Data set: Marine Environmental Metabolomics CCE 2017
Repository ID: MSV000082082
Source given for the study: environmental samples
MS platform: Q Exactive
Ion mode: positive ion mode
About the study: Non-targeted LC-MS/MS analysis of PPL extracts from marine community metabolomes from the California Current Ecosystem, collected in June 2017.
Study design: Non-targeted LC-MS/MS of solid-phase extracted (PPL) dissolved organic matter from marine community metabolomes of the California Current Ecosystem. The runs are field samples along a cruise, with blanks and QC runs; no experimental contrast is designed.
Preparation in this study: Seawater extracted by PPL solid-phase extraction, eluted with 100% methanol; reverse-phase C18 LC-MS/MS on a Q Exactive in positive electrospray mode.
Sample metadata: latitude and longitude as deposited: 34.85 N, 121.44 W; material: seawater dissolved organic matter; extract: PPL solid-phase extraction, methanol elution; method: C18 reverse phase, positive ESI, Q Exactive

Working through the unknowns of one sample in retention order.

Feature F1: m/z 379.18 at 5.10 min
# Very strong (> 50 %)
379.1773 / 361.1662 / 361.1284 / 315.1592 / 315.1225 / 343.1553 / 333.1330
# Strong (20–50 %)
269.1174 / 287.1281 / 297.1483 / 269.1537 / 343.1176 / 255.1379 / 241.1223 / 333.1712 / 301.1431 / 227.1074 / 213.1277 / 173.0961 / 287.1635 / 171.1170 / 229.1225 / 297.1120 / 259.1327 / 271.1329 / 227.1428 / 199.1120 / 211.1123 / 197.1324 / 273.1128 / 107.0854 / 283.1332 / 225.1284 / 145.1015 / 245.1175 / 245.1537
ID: Probably not a sample metabolite as such: calcium adduct ion, CaC16H34NO4Cl+.

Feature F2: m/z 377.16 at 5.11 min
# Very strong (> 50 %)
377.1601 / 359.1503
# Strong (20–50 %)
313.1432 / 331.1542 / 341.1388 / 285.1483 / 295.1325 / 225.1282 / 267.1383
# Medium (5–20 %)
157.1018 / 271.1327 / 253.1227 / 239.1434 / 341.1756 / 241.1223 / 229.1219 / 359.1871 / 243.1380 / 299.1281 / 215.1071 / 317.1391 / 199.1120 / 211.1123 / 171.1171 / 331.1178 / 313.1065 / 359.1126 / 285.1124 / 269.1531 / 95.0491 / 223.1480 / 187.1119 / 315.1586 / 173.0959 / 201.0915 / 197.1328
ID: Low-mass fragments fit 171.1171 C13H15+, 95.0491 C6H7O+. No confident formula. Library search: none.

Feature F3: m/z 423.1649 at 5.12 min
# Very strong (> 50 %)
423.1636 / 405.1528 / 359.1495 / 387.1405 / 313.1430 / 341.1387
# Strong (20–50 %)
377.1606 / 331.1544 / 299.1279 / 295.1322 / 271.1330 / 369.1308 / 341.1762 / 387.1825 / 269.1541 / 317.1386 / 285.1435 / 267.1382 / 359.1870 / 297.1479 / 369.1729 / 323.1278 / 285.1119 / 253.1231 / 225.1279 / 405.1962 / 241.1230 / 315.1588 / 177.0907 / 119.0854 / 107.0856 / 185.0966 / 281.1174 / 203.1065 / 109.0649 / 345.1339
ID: Low-mass fragments fit 119.0854 C9H11+, 109.0649 C7H9O+, 107.0856 C8H11+. No confident formula. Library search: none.

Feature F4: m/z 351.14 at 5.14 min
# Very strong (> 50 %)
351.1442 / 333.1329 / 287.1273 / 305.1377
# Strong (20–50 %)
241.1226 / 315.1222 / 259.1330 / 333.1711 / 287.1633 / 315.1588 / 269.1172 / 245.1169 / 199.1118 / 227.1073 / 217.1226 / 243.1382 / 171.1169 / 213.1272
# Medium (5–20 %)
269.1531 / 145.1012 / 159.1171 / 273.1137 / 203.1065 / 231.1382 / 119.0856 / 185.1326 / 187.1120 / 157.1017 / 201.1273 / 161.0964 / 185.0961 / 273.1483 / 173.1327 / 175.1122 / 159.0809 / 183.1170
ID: Probably not a sample metabolite as such: calcium adduct ion, CaC18H28O2Cl+.

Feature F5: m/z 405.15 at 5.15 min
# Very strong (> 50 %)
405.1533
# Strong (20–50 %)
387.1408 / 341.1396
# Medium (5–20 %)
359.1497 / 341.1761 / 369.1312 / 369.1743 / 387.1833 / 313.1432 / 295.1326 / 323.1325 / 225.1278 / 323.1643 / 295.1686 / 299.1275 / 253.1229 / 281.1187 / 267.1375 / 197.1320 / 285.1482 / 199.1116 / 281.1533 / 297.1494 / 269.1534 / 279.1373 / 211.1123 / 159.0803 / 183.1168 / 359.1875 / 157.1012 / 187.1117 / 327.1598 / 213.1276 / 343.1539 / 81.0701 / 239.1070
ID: Likely metal adduct ion.

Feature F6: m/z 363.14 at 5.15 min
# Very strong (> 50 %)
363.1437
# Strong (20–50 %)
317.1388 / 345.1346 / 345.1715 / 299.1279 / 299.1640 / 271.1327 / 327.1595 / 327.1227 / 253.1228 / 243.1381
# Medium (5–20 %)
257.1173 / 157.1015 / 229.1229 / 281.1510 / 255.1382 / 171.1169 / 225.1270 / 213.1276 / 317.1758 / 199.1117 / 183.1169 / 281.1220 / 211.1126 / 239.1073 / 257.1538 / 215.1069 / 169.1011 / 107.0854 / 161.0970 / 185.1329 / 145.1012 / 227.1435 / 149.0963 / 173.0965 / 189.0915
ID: Low-mass fragments fit 171.1169 C13H15+, 169.1011 C13H13+, 149.0963 C10H13O+, 145.1012 C11H13+, 107.0854 C8H11+. No confident formula. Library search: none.

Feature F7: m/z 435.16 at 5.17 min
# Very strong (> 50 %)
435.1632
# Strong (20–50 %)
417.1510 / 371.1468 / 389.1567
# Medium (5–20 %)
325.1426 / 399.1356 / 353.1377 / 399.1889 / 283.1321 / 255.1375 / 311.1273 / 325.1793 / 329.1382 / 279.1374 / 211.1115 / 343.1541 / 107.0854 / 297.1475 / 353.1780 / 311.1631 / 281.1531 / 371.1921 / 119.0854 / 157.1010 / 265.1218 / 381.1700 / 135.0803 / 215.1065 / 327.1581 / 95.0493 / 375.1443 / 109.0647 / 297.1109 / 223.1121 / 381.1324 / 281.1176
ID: Likely metal adduct ion.

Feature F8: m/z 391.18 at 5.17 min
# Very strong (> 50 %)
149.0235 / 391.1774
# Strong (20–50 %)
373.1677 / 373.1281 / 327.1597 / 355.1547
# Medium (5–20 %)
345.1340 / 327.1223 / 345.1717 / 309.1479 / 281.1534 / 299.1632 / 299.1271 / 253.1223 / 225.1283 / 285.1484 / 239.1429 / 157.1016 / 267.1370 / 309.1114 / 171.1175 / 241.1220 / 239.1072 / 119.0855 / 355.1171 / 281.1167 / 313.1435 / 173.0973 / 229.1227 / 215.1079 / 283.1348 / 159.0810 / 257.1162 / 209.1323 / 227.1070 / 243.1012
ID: Low-mass fragments fit 171.1175 C13H15+, 119.0855 C9H11+. No confident formula. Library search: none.

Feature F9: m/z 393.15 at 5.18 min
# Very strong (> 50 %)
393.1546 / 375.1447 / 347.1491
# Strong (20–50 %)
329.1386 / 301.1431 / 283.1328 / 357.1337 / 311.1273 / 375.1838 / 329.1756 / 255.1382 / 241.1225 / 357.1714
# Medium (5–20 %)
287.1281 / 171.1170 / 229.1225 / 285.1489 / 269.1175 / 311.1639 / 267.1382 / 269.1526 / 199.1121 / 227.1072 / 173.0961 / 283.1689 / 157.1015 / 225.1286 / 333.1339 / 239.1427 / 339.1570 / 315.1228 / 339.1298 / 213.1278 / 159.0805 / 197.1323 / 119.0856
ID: Probably not a sample metabolite as such: calcium adduct ion, CaC15H31NO6S+.

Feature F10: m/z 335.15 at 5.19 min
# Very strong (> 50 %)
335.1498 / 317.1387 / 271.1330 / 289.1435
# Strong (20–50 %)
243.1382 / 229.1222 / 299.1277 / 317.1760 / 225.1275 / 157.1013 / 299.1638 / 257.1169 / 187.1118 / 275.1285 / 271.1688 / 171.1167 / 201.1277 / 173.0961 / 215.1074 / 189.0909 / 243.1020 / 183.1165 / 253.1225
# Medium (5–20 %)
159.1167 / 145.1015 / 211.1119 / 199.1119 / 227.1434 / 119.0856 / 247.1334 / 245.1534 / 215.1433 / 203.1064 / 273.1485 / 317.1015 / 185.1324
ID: Low-mass fragments fit 171.1167 C13H15+, 159.1167 C12H15+, 145.1015 C11H13+, 119.0856 C9H11+. No confident formula. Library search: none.

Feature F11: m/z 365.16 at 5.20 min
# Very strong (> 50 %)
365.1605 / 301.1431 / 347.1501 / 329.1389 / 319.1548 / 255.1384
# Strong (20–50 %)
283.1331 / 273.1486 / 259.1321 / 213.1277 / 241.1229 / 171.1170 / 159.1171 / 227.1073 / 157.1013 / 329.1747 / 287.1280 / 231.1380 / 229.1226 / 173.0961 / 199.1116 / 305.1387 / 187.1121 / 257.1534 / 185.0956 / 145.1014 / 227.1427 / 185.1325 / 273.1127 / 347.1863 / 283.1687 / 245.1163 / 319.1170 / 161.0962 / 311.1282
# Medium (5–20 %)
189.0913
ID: Low-mass fragments fit 171.1170 C13H15+, 159.1171 C12H15+, 145.1014 C11H13+. No confident formula. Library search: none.

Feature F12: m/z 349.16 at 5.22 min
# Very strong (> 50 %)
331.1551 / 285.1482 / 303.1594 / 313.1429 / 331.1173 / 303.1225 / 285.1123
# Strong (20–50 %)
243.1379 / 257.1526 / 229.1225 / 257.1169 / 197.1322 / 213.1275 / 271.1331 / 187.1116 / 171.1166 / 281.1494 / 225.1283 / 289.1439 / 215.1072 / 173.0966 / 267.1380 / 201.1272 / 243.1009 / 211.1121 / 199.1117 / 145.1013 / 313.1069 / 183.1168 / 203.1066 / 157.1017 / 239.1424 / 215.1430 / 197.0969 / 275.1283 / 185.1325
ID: Low-mass fragments fit 171.1166 C13H15+, 145.1013 C11H13+. No confident formula. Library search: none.

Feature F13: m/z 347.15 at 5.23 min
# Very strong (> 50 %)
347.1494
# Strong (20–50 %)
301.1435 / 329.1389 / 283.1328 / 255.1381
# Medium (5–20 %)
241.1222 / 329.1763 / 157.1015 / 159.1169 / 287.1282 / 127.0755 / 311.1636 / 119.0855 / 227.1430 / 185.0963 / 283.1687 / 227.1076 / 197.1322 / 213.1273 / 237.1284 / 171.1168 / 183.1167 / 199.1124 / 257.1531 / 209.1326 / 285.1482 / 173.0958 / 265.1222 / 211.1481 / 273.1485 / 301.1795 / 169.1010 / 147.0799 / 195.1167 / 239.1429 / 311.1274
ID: Low-mass fragments fit 171.1168 C13H15+, 169.1010 C13H13+, 159.1169 C12H15+, 127.0755 C7H11O2+, 119.0855 C9H11+. No confident formula. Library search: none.

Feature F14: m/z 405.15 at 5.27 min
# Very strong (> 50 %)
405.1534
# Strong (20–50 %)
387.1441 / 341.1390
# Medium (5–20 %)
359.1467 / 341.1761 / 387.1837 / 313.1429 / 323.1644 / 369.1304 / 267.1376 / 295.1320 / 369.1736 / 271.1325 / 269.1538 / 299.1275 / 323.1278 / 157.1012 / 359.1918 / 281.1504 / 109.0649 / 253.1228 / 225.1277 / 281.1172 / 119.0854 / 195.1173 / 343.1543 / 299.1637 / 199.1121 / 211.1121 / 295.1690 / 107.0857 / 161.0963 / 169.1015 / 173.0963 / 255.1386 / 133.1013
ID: Low-mass fragments fit 169.1015 C13H13+, 133.1013 C10H13+, 119.0854 C9H11+, 109.0649 C7H9O+, 107.0857 C8H11+. No confident formula. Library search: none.

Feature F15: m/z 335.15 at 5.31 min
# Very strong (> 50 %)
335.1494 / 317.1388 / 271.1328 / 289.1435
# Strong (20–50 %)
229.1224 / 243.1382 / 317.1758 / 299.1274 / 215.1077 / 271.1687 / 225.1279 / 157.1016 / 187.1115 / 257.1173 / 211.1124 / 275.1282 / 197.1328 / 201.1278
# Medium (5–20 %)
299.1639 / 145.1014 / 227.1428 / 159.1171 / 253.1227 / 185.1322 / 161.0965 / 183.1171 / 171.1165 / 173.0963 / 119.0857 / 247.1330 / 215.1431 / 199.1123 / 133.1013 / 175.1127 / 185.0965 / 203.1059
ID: Low-mass fragments fit 171.1165 C13H15+, 159.1171 C12H15+, 145.1014 C11H13+, 133.1013 C10H13+, 119.0857 C9H11+. No confident formula. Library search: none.

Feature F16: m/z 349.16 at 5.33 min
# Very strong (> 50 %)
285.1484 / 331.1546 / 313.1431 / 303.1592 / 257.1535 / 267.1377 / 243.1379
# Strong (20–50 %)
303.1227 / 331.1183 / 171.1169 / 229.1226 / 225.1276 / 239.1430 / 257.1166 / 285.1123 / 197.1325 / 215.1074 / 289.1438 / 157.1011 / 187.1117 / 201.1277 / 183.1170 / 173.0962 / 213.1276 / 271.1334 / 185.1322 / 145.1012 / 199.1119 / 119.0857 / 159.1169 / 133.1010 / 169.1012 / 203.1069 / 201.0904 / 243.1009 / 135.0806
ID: Low-mass fragments fit 171.1169 C13H15+, 169.1012 C13H13+, 159.1169 C12H15+, 145.1012 C11H13+, 135.0806 C9H11O+, 133.1010 C10H13+, 119.0857 C9H11+. No confident formula. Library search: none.
